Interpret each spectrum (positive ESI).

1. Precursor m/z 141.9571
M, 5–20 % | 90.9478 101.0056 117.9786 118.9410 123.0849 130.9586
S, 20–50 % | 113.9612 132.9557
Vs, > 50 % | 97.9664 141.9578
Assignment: Reads as inorganic or metal-containing ion. Retention time: 864 s.

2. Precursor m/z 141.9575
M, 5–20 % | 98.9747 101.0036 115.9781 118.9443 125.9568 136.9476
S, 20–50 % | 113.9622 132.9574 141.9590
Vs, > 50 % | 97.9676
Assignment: Reads as inorganic or metal-containing ion. Retention time: 865 s.

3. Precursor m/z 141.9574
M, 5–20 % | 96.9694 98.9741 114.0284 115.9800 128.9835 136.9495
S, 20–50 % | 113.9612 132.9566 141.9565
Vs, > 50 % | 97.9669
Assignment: Reads as inorganic or metal-containing ion. Retention time: 866 s.

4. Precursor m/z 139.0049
M, 5–20 % | 79.0216 94.0174 108.9579 [CHO4S+ (C2H6 lost)] 134.9704 134.9913 136.0324
S, 20–50 % | 116.9871 126.9690 139.0022
Vs, > 50 % | 98.9750 [H3O4S+ (C3H4 lost)]
Assignment: Best ion formula, uncertain: C3H7O4S+. This scan alone may not settle the call. Retention time: 867 s.

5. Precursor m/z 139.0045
M, 5–20 % | 78.9830 117.9822 126.9680 127.0347 130.9607 134.9944
S, 20–50 % | 116.9848 120.9940 [C3H5O3S+ (H2O lost)] 139.0062 [C3H7O4S+ (precursor)]
Vs, > 50 % | 98.9746 [H3O4S+ (C3H4 lost)]
Assignment: Best ion formula, uncertain: C3H7O4S+. This scan alone may not settle the call. Retention time: 869 s.

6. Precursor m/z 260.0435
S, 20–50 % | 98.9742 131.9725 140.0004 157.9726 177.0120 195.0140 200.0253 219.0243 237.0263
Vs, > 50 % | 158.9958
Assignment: Probably not a sample metabolite as such: calcium adduct ion, CaC8H14NO6+. This scan alone may not settle the call. Retention time: 870 s.

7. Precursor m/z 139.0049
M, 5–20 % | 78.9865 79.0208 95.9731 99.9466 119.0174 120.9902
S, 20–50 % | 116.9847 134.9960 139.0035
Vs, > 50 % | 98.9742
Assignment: Best ion formula, uncertain: C3H7O4S+. This scan alone may not settle the call. Retention time: 870 s.

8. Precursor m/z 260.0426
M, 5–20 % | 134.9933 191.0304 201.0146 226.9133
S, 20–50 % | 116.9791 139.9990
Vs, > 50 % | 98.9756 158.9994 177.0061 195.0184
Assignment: Probably not a sample metabolite as such: calcium adduct ion, CaC8H14NO6+. This scan alone may not settle the call. Retention time: 871 s.

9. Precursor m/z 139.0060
M, 5–20 % | 78.9842 [CH3O2S+ (C2H4O2 lost)] 95.9744 99.9466 112.0253 116.9837 119.0339
S, 20–50 % | 120.9953 [C3H5O3S+ (H2O lost)] 139.0036 [C3H7O4S+ (precursor)]
Vs, > 50 % | 98.9743 [H3O4S+ (C3H4 lost)] 126.9729
Assignment: Best ion formula, uncertain: C3H7O4S+. This scan alone may not settle the call. Retention time: 873 s.

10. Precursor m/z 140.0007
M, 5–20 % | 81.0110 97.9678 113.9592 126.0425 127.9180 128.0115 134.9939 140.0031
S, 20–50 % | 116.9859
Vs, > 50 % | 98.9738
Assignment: Reads as inorganic or metal-containing ion. Retention time: 875 s.

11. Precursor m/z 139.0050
M, 5–20 % | 79.0230 95.9713 116.8821 116.9852 128.0207 133.9402 134.9943 135.9795
S, 20–50 % | 139.0013
Vs, > 50 % | 98.9752 [H3O4S+ (C3H4 lost)]
Assignment: Best ion formula, uncertain: C3H7O4S+. This scan alone may not settle the call. Retention time: 876 s.

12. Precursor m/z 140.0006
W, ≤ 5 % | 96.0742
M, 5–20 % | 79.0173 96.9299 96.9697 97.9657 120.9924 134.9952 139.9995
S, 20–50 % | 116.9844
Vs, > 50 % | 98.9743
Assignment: Reads as inorganic or metal-containing ion. Retention time: 877 s.

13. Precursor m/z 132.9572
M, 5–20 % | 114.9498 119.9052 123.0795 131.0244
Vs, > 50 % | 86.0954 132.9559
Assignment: Probably not a sample metabolite as such: iron adduct ion, FeC2H5O3+. This scan alone may not settle the call. Retention time: 878 s.

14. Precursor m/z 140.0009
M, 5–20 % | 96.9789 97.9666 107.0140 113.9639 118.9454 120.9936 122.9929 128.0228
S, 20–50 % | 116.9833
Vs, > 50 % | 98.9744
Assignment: Reads as inorganic or metal-containing ion. Retention time: 879 s.

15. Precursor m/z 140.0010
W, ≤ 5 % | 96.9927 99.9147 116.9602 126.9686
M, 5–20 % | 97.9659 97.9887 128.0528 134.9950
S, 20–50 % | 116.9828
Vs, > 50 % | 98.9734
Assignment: Reads as inorganic or metal-containing ion. Retention time: 880 s.

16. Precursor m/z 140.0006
W, ≤ 5 % | 78.9814
M, 5–20 % | 97.9899 116.9645 123.0658 126.9620 127.9693 134.9911 140.0007 [C2H6NO4S+ (precursor)]
S, 20–50 % | 116.9855
Vs, > 50 % | 98.9746 [H3O4S+ (C2H3N lost)]
Assignment: Best ion formula, uncertain: C2H6NO4S+. This scan alone may not settle the call. Retention time: 882 s.

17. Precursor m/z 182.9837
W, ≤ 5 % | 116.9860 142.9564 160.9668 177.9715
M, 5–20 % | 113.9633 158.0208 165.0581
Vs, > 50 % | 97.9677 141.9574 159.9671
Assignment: Reads as inorganic or metal-containing ion. Retention time: 884 s.

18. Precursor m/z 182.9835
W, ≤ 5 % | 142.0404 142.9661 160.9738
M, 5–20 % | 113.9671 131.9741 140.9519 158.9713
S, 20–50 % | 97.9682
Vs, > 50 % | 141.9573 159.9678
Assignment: Reads as inorganic or metal-containing ion. Retention time: 886 s.

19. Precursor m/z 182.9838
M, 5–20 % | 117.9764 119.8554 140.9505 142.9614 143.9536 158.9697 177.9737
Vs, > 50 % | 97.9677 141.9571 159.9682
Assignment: Reads as inorganic or metal-containing ion. Retention time: 887 s.

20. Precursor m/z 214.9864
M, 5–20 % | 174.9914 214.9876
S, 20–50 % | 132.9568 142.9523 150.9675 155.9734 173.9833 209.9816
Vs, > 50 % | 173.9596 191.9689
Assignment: Reads as inorganic or metal-containing ion. Retention time: 891 s.

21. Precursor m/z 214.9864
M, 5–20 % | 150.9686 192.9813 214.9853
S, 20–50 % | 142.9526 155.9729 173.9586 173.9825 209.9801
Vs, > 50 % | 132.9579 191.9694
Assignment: Reads as inorganic or metal-containing ion. Retention time: 892 s.

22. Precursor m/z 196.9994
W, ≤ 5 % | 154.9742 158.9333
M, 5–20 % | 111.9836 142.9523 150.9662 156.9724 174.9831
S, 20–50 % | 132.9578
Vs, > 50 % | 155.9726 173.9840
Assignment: Reads as inorganic or metal-containing ion. Retention time: 892 s.

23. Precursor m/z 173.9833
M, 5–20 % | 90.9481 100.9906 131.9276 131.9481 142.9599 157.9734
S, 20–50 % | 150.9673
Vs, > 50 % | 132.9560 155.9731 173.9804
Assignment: Reads as inorganic or metal-containing ion. Retention time: 892 s.

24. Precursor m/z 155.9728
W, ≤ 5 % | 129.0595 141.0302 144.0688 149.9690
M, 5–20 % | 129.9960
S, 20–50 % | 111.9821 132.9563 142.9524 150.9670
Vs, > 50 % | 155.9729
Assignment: Reads as inorganic or metal-containing ion. Retention time: 893 s.

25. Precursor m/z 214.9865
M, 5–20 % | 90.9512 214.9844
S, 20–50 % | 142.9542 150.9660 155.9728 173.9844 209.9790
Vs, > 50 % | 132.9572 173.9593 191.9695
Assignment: Reads as inorganic or metal-containing ion. Retention time: 893 s.

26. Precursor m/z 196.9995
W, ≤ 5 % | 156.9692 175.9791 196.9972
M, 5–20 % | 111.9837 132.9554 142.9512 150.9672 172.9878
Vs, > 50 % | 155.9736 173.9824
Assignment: Reads as inorganic or metal-containing ion. Retention time: 894 s.

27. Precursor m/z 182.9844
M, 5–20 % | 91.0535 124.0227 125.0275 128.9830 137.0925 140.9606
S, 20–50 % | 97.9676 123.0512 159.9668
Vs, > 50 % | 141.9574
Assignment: Probably not a sample metabolite as such: iron adduct ion, FeC5H7N2O2+. Retention time: 894 s.

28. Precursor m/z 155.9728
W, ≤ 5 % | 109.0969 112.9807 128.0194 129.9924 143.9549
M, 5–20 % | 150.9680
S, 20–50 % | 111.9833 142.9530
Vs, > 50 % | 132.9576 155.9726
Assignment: Reads as inorganic or metal-containing ion. Retention time: 894 s.

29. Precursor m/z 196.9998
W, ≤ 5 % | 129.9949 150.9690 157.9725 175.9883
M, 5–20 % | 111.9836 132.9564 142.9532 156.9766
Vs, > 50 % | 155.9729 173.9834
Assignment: Reads as inorganic or metal-containing ion. Retention time: 894 s.

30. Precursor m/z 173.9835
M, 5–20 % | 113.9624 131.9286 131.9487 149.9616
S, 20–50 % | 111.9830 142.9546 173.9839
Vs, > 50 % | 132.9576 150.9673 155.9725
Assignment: Reads as inorganic or metal-containing ion. Retention time: 895 s.

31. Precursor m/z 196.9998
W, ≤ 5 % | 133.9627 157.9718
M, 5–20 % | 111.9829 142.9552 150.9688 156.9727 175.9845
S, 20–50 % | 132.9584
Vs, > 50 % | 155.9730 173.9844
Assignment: Reads as inorganic or metal-containing ion. Retention time: 896 s.

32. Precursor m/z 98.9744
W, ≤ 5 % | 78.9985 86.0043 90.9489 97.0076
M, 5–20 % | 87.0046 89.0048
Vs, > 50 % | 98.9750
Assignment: Best ion formula, uncertain: H3O4S+. May be an in-source fragment. Retention time: 897 s.

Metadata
Organism or sample type: Mus musculus
Instrument: maXis
Sample: health: autism spectrum disorder model
Project: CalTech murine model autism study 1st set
